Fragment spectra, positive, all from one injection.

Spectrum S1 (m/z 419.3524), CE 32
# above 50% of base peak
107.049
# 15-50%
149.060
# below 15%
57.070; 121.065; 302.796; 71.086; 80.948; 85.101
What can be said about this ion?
C27H47O3+; most likely C27H46O3 as [M+H]+. No structure assigned. Likely class: Fatty Acyls. Confidence 0.96. The spectrum may be mixed. Elutes at 15.6 min.
Candidates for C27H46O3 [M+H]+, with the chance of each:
- octadecyl 3-(4-hydroxyphenyl)propanoate, CCCCCCCCCCCCCCCCCCOC(=O)CCc1ccc(O)cc1: 0.29
- something else: 0.71
Peaks:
- 57.070 = C4H9+
- 71.086 = C5H11+
- 107.049 = C7H7O+
- 121.065 = C8H9O+
- 149.060 = C9H9O2+

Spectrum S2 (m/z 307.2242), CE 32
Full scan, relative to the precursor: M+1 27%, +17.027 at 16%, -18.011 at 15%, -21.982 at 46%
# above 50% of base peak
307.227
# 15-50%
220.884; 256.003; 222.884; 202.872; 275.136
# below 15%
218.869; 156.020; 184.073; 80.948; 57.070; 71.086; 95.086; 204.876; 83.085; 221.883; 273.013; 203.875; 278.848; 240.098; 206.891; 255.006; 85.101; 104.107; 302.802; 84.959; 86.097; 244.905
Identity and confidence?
By mass alone: 104.107 C5H14NO+, 95.086 C7H11+, 86.097 C5H12N+, 85.101 C6H13+, 83.085 C6H11+, 71.086 C5H11+, 57.070 C4H9+. Often a marker: 104.107 (choline); isomers are possible. Formula: undetermined. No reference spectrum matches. Elutes at 15.6 min.

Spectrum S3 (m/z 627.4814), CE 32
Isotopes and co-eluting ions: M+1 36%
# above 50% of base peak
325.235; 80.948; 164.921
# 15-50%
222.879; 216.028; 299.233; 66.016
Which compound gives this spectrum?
Composition C34H68NaO8+; not identified further. This ion alone may not settle the call. Some main peaks are unassigned, so the spectrum may be mixed. Elutes at 15.5 min.

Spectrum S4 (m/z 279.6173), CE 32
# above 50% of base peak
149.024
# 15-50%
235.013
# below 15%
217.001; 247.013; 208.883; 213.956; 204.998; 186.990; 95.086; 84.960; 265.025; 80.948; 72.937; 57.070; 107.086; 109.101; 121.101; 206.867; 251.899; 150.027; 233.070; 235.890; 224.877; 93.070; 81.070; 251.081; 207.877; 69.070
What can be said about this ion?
By mass alone: 57.070 C4H9+. Formula: undetermined. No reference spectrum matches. The spectrum may be mixed. Elutes at 15.6 min.

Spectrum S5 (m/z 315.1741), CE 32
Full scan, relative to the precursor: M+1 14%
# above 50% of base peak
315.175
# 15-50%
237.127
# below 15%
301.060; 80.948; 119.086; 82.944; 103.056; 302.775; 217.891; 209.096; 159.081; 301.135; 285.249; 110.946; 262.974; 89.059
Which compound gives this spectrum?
Mass differences fit C6H6 to 237.127. Candidate ion formulas, none certain: C23H23O+ 0.64. Under C23H23O+: peaks explained: 237.127 C17H17O+, 209.096 C15H13O+, 159.081 C11H11O+, 119.086 C9H11+. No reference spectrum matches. Elutes at 15.6 min.

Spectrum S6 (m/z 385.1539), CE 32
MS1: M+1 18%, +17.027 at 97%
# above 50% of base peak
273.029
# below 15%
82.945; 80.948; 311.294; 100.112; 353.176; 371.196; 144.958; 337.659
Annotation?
Likely 2-Ethylhexyl diphenyl phosphate, CCCCC(CC)COP(=O)(Oc1ccccc1)Oc1ccccc1 (C20H27O4P, [M+Na]+). Confidence 0.86. Elutes at 15.5 min.
Candidates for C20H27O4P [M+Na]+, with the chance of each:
- 2-Ethylhexyl diphenyl phosphate, CCCCC(CC)COP(=O)(Oc1ccccc1)Oc1ccccc1: 0.86
- something else: 0.14
Peaks:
- 273.029 = C12H11NaO4P+ loss of C8H16

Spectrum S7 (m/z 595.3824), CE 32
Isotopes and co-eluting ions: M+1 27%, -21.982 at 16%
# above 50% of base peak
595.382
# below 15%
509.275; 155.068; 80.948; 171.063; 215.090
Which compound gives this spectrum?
Tentative composition C33H55O9+. A better scan would help confirm this. Elutes at 15.6 min.

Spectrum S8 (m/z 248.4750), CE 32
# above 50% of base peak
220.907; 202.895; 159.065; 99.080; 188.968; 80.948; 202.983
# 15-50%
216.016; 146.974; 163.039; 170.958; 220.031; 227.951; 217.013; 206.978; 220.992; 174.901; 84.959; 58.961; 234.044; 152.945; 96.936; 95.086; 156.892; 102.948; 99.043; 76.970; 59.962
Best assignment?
Formula: undetermined. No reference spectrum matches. The spectrum may be mixed. Elutes at 15.6 min.

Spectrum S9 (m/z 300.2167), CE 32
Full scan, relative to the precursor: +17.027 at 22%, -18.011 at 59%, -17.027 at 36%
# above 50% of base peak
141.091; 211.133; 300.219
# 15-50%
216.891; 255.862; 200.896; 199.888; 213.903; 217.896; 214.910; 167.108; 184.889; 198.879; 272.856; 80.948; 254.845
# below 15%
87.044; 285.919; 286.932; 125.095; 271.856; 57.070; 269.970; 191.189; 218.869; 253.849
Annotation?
By mass alone: 141.091 C8H13O2+, 87.044 C4H7O2+, 57.070 C4H9+. Formula: undetermined. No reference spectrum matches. Elutes at 15.6 min.

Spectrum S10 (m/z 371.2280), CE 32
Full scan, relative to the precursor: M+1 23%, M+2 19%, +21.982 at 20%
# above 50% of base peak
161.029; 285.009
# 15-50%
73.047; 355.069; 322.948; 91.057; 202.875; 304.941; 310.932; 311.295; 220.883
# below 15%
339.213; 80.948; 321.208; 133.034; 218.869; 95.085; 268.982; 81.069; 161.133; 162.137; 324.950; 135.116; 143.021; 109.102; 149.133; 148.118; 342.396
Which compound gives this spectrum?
Tentative composition C16H35O9+. This spectrum alone may not be enough to confirm it. Some main peaks are unassigned, so the spectrum may be mixed. Elutes at 15.5 min.

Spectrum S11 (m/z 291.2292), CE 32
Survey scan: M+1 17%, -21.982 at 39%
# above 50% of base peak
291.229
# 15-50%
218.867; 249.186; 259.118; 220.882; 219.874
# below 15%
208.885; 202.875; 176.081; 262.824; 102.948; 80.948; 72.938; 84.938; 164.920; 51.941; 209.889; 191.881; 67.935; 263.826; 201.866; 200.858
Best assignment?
Tentative composition C17H32NaO2+. This ion alone may not settle the call. Elutes at 15.6 min.

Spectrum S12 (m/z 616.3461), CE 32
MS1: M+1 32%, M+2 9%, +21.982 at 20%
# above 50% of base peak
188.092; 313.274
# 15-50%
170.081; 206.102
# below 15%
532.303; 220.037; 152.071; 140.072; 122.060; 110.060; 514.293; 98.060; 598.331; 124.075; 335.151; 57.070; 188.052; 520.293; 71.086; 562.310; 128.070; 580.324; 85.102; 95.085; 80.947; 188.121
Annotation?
C27H55NO12P+; most likely C27H54NO12P as [M+H]+. No structure assigned. Confidence 0.85. Elutes at 15.6 min.
Candidates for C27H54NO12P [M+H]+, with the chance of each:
- CCCCCCCCCCCCCCCC(=O)OCC(O)COP(=O)(O)OCCNCC1(O)OCC(O)C(O)C1O: 0.41
- CCCCCCCCCCCCCCCC(=O)OC(CO)COP(=O)(O)OCCNCC1(O)OCC(O)C(O)C1O: 0.13
- something else: 0.46
Peaks:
- 98.060 = C5H8NO+
- 110.060 = C6H8NO+
- 122.060 = C7H8NO+
- 124.075 = C7H10NO+
- 152.071 = C8H10NO2+
- 170.081 = C8H12NO3+
- 188.092 = C8H14NO4+
- 206.102 = C8H16NO5+
- 220.037 = C7H11NO5P+
- 313.274 = C19H37O3+
- 514.293 = C26H45NO7P+ loss of CH10O5
- 532.303 = C26H47NO8P+ loss of CH8O4

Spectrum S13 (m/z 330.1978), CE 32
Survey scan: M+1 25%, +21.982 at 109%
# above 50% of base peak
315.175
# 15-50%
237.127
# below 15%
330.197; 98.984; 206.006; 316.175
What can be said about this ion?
Candidate ion formulas, none certain: C21H29ClN+ 0.10. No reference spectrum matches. Elutes at 15.6 min.

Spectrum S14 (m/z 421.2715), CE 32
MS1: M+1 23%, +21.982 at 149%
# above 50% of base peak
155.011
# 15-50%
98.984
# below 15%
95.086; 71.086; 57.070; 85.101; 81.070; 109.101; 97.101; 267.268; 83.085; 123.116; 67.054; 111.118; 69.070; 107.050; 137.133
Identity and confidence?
Tentative composition C21H42O6P+. Confidence 0.74. Elutes at 15.6 min.
Candidates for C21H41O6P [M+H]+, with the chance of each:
- CPA(18:0/0:0), CCCCCCCCCCCCCCCCCC(=O)OCC1COP(=O)(O)O1: 0.41
- something else: 0.59
Peaks:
- 57.070 = C4H9+
- 71.086 = C5H11+
- 81.070 = C6H9+
- 83.085 = C6H11+
- 85.101 = C6H13+
- 95.086 = C7H11+
- 97.101 = C7H13+
- 98.984 = H4O4P+
- 109.101 = C8H13+
- 123.116 = C9H15+
- 155.011 = C3H8O5P+
- 267.268 = C18H35O+ loss of C3H7O5P

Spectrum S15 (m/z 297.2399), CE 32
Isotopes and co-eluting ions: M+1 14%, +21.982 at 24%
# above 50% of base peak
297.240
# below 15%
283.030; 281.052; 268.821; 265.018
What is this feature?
Reads as siloxane background ion. A better scan would help confirm this. Confidence 0.93. Elutes at 15.5 min.

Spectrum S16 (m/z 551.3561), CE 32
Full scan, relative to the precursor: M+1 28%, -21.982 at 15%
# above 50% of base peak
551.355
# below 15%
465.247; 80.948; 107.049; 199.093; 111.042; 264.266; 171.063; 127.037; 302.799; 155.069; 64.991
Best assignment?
C29H52NaO8+; most likely C29H52O8 as [M+Na]+. No structure assigned. Likely class: Benzene and substituted derivatives. A better scan would help confirm this. Confidence 0.92. Elutes at 15.6 min.
Candidates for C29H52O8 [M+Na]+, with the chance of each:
- CCCCCCC(C)(C)c1ccc(OCCOCCOCCOCCOCCOCCOCCO)cc1: 0.44
- CCC(C)(C)CC(C)(C)c1ccc(OCCOCCOCCOCCOCCOCCOCCO)cc1 (in silico): 0.03
- something else: 0.53
Peaks:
- 107.049 = C7H7O+
- 111.042 = C4H8NaO2+
- 127.037 = C4H8NaO3+
- 171.063 = C6H12NaO4+
- 199.093 = C8H16NaO4+
- 465.247 = C23H38NaO8+ loss of C6H14
- 551.355 = C29H52NaO8+ precursor

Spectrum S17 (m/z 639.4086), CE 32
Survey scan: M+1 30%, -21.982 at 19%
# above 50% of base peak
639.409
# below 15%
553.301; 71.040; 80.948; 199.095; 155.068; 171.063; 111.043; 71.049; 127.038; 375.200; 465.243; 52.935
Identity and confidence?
Tentative composition C33H60NaO10+. A better scan would help confirm this. Elutes at 15.6 min.

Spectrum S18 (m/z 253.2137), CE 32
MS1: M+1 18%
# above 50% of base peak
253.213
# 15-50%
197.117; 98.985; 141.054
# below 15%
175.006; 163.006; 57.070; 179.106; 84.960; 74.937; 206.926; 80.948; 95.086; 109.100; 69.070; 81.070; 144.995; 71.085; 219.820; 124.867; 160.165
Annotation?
By mass alone: 71.085 C5H11+, 57.070 C4H9+. Formula: undetermined. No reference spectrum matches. Elutes at 15.6 min.

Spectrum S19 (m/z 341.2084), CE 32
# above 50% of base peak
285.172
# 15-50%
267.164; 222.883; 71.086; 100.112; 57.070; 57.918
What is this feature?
Tentative composition C17H34KO4+. This ion alone may not settle the call. The spectrum may be mixed. Elutes at 15.6 min.

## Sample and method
Sample origin: Homo sapiens
MS platform: Thermo Q Exactive HF-X Orbitrap
Preparation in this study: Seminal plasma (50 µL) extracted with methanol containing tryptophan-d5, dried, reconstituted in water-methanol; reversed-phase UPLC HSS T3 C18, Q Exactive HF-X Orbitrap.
Run details: clinical group: normal semen quality; birth outcome: Not-live birth; material: seminal plasma; seminal quality: NSQ
Project: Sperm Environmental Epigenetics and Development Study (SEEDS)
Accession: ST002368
